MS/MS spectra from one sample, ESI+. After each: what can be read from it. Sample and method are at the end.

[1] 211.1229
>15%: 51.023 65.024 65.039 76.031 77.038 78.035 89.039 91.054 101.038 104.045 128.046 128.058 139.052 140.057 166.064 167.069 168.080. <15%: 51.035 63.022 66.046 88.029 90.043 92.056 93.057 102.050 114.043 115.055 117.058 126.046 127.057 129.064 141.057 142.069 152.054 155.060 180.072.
Ion C14H15N2+, likely [M+H]+ of C14H14N2; structure open. Confidence 0.85. Elutes at 110 s.
Peak formulas, by exact mass: 51.023 C4H3+; 63.022 C5H3+; 65.039 C5H5+; 77.038 C6H5+; 78.035 C5H4N+; 89.039 C7H5+; 91.054 C7H7+; 101.038 C8H5+; 115.055 C9H7+; 139.052 C11H7+; 155.060 C10H7N2+; 166.064 C12H8N+; 168.080 C12H10N+
Candidates for C14H14N2 [M+H]+, with the chance of each: 0.07 N,N-diphenylaziridin-1-amine, c1ccc(N(c2ccccc2)N2CC2)cc1; 0.05 2-ethenyl-1,1-diphenylhydrazine, C=CNN(c1ccccc1)c1ccccc1; 0.88 not listed

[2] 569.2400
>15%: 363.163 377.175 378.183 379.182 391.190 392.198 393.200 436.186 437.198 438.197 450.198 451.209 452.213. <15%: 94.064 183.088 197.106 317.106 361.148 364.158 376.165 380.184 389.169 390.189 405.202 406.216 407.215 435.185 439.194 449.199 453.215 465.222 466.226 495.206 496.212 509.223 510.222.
Mass differences fit C2H4O2 to 509.223, C5H8O4 to 437.198. Formula candidates: C28H43O8P2+, score 0.17. Elutes at 114 s.

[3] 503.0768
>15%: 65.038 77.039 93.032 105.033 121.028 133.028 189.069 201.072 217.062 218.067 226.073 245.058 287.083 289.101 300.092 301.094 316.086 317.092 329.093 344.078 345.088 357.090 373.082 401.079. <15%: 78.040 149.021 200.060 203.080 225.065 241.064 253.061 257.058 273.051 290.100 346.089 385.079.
Reads as metal adduct ion. Confidence 0.63. Elutes at 114 s.

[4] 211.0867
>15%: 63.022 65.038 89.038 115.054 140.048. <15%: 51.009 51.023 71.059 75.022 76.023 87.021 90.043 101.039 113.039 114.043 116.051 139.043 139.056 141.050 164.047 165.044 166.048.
Ion C13H11N2O+, likely [M+H]+ of C13H10N2O; structure open. Confidence 0.87. Elutes at 114 s.
Peak formulas, by exact mass: 51.023 C4H3+; 63.022 C5H3+; 65.038 C5H5+; 89.038 C7H5+; 101.039 C8H5+; 113.039 C9H5+; 115.054 C9H7+; 140.048 C10H6N+

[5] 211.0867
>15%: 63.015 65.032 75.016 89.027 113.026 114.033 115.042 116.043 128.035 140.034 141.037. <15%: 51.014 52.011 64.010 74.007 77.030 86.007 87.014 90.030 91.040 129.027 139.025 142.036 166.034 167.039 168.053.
Ion C13H11N2O+, likely [M+H]+ of C13H10N2O; structure open. This scan alone may not settle the call. Confidence 0.82. Elutes at 115 s.

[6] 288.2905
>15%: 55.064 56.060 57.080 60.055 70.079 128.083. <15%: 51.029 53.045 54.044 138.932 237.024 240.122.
Composition C17H38NO2+; not identified further. This scan alone may not settle the call. Some main peaks are unassigned, so the spectrum may be mixed. Elutes at 120 s.

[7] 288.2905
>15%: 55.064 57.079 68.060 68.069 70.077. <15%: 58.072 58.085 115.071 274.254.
Tentative composition C17H38NO2+. This scan alone may not settle the call. Some main peaks are unassigned, so the spectrum may be mixed. Elutes at 121 s.

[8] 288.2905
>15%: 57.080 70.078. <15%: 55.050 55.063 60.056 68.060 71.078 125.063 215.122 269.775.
Tentative composition C17H38NO2+. This scan alone may not settle the call. Some main peaks are unassigned, so the spectrum may be mixed. Elutes at 121 s.

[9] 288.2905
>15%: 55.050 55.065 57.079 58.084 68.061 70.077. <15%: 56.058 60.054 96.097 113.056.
Tentative composition C17H38NO2+. This scan alone may not settle the call. Some main peaks are unassigned, so the spectrum may be mixed. Elutes at 121 s.

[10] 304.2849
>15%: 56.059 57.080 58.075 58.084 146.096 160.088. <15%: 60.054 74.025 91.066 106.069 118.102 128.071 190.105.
Composition C17H38NO3+; not identified further. This scan alone may not settle the call. Some main peaks are unassigned, so the spectrum may be mixed. Elutes at 121 s.

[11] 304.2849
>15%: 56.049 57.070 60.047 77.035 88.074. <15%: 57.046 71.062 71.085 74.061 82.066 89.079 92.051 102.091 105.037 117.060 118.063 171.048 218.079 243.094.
Ion C17H38NO3+, likely [M+H]+ of C17H37NO3; structure open. Confidence 0.73. Elutes at 123 s.
Peak formulas, by exact mass: 56.049 C3H6N+; 57.070 C4H9+; 71.085 C5H11+; 74.061 C3H8NO+; 82.066 C5H8N+; 88.074 C4H10NO+; 102.091 C5H12NO+
Candidates for C17H37NO3 [M+H]+, with the chance of each: 0.12 N,N-bis(2-hydroxyethyl)tridecan-1-amine oxide, CCCCCCCCCCCCC[N+]([O-])(CCO)CCO; 0.03 CCCCCCCCCCCC[N+]([O-])(CCO)CCCO (in silico); 0.85 not listed

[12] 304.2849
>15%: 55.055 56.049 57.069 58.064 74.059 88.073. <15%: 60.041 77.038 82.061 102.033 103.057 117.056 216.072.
Ion C17H38NO3+, likely [M+H]+ of C17H37NO3; structure open. Confidence 0.77. Elutes at 123 s.
Peak formulas, by exact mass: 55.055 C4H7+; 56.049 C3H6N+; 57.069 C4H9+; 58.064 C3H8N+; 74.059 C3H8NO+
Candidates for C17H37NO3 [M+H]+, with the chance of each: 0.12 N,N-bis(2-hydroxyethyl)tridecan-1-amine oxide, CCCCCCCCCCCCC[N+]([O-])(CCO)CCO; 0.03 CCCCCCCCCCCC[N+]([O-])(CCO)CCCO (in silico); 0.85 not listed

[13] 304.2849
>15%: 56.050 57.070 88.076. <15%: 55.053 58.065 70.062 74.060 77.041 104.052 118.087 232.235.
Ion C17H38NO3+, likely [M+H]+ of C17H37NO3; structure open. Confidence 0.76. Elutes at 123 s.
Peak formulas, by exact mass: 55.053 C4H7+; 56.050 C3H6N+; 57.070 C4H9+; 58.065 C3H8N+; 74.060 C3H8NO+; 88.076 C4H10NO+; 118.087 C5H12NO2+
Candidates for C17H37NO3 [M+H]+, with the chance of each: 0.12 N,N-bis(2-hydroxyethyl)tridecan-1-amine oxide, CCCCCCCCCCCCC[N+]([O-])(CCO)CCO; 0.03 CCCCCCCCCCCC[N+]([O-])(CCO)CCCO (in silico); 0.85 not listed

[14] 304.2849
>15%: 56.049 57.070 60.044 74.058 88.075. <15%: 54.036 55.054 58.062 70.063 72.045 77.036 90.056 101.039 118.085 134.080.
Ion C17H38NO3+, likely [M+H]+ of C17H37NO3; structure open. Confidence 0.76. Elutes at 124 s.
Peak formulas, by exact mass: 55.054 C4H7+; 56.049 C3H6N+; 57.070 C4H9+; 60.044 C2H6NO+; 70.063 C4H8N+; 74.058 C3H8NO+; 88.075 C4H10NO+; 90.056 C3H8NO2+; 118.085 C5H12NO2+
Candidates for C17H37NO3 [M+H]+, with the chance of each: 0.12 N,N-bis(2-hydroxyethyl)tridecan-1-amine oxide, CCCCCCCCCCCCC[N+]([O-])(CCO)CCO; 0.03 CCCCCCCCCCCC[N+]([O-])(CCO)CCCO (in silico); 0.85 not listed

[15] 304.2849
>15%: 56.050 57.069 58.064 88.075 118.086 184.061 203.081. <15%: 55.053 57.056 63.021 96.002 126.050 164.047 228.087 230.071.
Ion C17H38NO3+, likely [M+H]+ of C17H37NO3; structure open. Confidence 0.72. Elutes at 126 s.
Peak formulas, by exact mass: 55.053 C4H7+; 56.050 C3H6N+; 57.069 C4H9+; 58.064 C3H8N+; 63.021 C5H3+; 88.075 C4H10NO+; 118.086 C5H12NO2+
Candidates for C17H37NO3 [M+H]+, with the chance of each: 0.12 N,N-bis(2-hydroxyethyl)tridecan-1-amine oxide, CCCCCCCCCCCCC[N+]([O-])(CCO)CCO; 0.03 CCCCCCCCCCCC[N+]([O-])(CCO)CCCO (in silico); 0.85 not listed

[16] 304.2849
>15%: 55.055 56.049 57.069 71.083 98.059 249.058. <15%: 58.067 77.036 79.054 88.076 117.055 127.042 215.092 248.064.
Ion C17H38NO3+, likely [M+H]+ of C17H37NO3; structure open. Confidence 0.71. Elutes at 126 s.
Peak formulas, by exact mass: 55.055 C4H7+; 56.049 C3H6N+; 57.069 C4H9+; 58.067 C3H8N+; 79.054 C6H7+; 88.076 C4H10NO+; 98.059 C5H8NO+; 117.055 C5H9O3+
Candidates for C17H37NO3 [M+H]+, with the chance of each: 0.12 N,N-bis(2-hydroxyethyl)tridecan-1-amine oxide, CCCCCCCCCCCCC[N+]([O-])(CCO)CCO; 0.03 CCCCCCCCCCCC[N+]([O-])(CCO)CCCO (in silico); 0.85 not listed

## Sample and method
Species: Antarctic bacteria
Mass spectrometer: Agilent QTOF
Study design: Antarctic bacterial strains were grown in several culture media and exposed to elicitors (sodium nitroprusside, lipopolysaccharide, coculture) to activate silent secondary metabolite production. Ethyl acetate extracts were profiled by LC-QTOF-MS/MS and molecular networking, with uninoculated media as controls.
Medium: YES
Title: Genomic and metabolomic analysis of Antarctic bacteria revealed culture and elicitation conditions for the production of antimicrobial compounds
Tags: Metabolome, Antarctic, Bacteria
